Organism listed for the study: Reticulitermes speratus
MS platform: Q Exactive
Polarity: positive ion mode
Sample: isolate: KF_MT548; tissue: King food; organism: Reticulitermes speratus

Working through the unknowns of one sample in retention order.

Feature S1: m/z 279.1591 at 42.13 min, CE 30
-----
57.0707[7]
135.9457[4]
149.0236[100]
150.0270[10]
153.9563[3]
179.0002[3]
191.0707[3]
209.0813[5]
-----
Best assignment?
Tentatively Dibutyl phthalate, CCCCOC(=O)c1ccccc1C(=O)OCCCC or a related isomer (C16H22O4, [M+H]+). Class: Benzene and substituted derivatives. (p = 0.55).
Annotated peaks: 57.0707 C4H9+; 149.0236 C8H5O3+; 209.0813 C11H13O4+ loss of C5H10
Possible structures for C16H22O4 [M+H]+ (probability): Dibutyl phthalate, CCCCOC(=O)c1ccccc1C(=O)OCCCC, p=0.55; Diisobutyl phthalate, CC(C)COC(=O)c1ccccc1C(=O)OCC(C)C, p=0.11; other, p=0.34

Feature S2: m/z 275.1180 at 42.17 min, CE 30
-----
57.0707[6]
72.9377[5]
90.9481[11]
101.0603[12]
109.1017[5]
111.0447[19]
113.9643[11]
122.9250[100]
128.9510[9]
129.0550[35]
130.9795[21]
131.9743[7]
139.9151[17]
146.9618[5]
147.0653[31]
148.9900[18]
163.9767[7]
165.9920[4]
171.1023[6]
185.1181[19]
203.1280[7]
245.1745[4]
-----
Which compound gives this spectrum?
Likely iron adduct ion: FeC12H24N2Na+. (p = 0.88) The spectrum may be mixed.

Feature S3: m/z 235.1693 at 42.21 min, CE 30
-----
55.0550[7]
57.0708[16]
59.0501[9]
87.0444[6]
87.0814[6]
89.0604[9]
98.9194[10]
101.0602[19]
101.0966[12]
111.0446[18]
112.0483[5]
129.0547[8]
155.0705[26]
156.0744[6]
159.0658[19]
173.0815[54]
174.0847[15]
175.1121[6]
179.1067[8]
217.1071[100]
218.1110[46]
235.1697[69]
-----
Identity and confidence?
Tentative composition C15H23O2+. The call may need more than this one scan. Some main peaks are unassigned, so the spectrum may be mixed.

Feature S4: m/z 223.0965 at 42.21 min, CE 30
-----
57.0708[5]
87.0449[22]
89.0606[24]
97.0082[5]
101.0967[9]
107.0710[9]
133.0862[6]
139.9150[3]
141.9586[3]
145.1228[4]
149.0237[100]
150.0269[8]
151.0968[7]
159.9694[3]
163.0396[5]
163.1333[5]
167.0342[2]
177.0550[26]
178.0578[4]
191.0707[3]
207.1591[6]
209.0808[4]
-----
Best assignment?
[M+H]+ of C12H14O4, probably Diethyl phthalate, CCOC(=O)c1ccccc1C(=O)OCC. Class: Benzene and substituted derivatives. (p = 0.85).
Annotated peaks: 57.0708 C4H9+; 87.0449 C4H7O2+; 89.0606 C4H9O2+; 107.0710 C4H11O3+; 149.0237 C8H5O3+ loss of C4H10O; 163.0396 C9H7O3+ loss of C3H8O; 177.0550 C10H9O3+ loss of C2H6O; 209.0808 C11H13O4+ loss of CH2
Possible structures for C12H14O4 [M+H]+ (probability): Diethyl phthalate, CCOC(=O)c1ccccc1C(=O)OCC, p=0.85; other, p=0.15

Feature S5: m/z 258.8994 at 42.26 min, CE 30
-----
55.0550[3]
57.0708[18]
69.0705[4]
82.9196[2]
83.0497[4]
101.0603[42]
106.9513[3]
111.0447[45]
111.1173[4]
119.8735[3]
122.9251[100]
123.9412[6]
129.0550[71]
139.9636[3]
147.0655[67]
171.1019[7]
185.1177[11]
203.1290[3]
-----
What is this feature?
No formula scored well. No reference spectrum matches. The spectrum may be mixed.

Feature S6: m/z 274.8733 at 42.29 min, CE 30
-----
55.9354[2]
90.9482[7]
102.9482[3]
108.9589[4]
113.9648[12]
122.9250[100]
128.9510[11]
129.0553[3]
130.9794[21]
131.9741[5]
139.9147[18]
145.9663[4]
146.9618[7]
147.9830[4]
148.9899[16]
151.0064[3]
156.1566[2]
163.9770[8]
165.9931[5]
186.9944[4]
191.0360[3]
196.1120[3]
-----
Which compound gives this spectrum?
Likely inorganic or metal-containing ion. (p = 0.80)

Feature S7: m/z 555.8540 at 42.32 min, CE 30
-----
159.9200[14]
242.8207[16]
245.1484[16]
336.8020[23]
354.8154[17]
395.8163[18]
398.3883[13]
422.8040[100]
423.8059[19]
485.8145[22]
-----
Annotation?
Likely inorganic or metal-containing ion. (p = 0.80)

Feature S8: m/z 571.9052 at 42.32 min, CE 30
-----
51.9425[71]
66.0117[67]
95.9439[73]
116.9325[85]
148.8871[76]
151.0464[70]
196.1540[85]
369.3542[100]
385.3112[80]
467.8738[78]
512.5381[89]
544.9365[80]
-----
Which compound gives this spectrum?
Likely inorganic or metal-containing ion. A better scan would help confirm this. (p = 0.78)

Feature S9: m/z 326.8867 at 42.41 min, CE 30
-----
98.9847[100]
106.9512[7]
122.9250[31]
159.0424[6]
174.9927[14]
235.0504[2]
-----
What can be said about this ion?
Likely inorganic or metal-containing ion. (p = 0.80) The spectrum may be mixed.

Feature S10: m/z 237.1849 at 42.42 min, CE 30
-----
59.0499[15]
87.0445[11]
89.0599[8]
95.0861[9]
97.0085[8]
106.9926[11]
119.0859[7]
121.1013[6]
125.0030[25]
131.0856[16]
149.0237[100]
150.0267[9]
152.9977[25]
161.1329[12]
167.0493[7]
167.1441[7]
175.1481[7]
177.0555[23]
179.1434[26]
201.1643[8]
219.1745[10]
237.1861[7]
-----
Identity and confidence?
Likely formula C15H24O2 ([M+H]+, ion C15H25O2+). Some main peaks are unassigned, so the spectrum may be mixed. The spectrum may be mixed.

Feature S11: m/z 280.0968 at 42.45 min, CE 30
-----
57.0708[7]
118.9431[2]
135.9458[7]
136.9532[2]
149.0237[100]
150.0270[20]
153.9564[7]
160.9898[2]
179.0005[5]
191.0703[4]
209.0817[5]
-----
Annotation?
Candidate ion formulas, none certain: C17H14NO3+ (35% of fragment height). If right, neutral C17H13NO3, [M+H]+. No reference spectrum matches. The spectrum may be mixed.

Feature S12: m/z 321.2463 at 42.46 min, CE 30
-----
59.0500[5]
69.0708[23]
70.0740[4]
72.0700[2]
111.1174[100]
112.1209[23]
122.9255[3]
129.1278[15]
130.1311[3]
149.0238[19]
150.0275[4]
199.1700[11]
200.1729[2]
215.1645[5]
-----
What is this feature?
Likely formula C16H30O5 ([M+NH4]+, ion C16H34NO5+). What was isolated is the M+1 isotope of that ion. (p = 0.89)

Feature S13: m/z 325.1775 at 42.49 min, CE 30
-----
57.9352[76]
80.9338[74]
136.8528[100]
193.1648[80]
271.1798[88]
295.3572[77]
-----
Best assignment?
Composition C16H30KO4+; not identified further. Another ion of the same compound would help confirm this. Some main peaks are unassigned, so the spectrum may be mixed.

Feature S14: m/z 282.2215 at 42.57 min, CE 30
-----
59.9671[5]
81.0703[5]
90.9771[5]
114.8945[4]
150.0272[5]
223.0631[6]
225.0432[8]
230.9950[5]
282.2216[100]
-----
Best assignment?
Likely siloxane background ion. A better scan would help confirm this. (p = 0.93)

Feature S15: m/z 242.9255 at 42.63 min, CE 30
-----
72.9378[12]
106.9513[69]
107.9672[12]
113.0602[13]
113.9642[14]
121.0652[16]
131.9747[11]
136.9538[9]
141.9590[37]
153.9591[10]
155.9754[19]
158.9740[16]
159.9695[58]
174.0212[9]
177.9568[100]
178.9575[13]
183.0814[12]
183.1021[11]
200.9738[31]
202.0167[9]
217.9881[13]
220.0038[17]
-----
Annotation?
Likely inorganic or metal-containing ion. (p = 0.80)

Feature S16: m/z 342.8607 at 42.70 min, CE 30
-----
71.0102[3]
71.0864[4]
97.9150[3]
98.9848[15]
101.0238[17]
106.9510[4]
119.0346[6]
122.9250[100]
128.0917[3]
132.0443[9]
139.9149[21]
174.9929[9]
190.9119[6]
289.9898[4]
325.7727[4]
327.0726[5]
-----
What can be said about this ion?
No formula scored well. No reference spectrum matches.

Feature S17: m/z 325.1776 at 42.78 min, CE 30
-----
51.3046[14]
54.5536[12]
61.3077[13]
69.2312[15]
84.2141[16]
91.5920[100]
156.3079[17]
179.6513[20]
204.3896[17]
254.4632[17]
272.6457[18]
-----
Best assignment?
Composition C16H30KO4+; not identified further. Another ion of the same compound would help confirm this. Some main peaks are unassigned, so the spectrum may be mixed.

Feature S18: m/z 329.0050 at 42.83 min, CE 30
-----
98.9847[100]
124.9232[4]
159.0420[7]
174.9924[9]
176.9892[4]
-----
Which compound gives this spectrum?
Candidate ion formulas, none certain: C7H11ClN4O7P+ (67% of fragment height). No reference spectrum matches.

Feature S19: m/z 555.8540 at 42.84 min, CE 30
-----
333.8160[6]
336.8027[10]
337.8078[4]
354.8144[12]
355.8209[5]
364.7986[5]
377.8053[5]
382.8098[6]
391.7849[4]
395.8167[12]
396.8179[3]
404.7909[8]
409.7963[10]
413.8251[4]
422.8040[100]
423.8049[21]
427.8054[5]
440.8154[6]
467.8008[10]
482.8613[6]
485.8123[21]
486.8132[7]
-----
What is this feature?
Likely inorganic or metal-containing ion. (p = 0.80)

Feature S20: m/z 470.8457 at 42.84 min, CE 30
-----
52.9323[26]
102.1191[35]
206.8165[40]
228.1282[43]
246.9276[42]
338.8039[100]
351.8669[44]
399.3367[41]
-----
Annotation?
Likely inorganic or metal-containing ion. (p = 0.65)

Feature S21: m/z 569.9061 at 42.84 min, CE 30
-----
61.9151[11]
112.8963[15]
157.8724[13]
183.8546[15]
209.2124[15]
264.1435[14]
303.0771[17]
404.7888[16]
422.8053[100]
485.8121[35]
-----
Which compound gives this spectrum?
Likely inorganic or metal-containing ion. (p = 0.65)

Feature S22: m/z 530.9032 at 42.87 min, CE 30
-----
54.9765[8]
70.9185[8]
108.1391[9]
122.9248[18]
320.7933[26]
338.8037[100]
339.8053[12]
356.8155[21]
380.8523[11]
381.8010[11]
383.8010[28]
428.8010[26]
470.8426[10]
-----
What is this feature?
Likely inorganic or metal-containing ion. (p = 0.80)
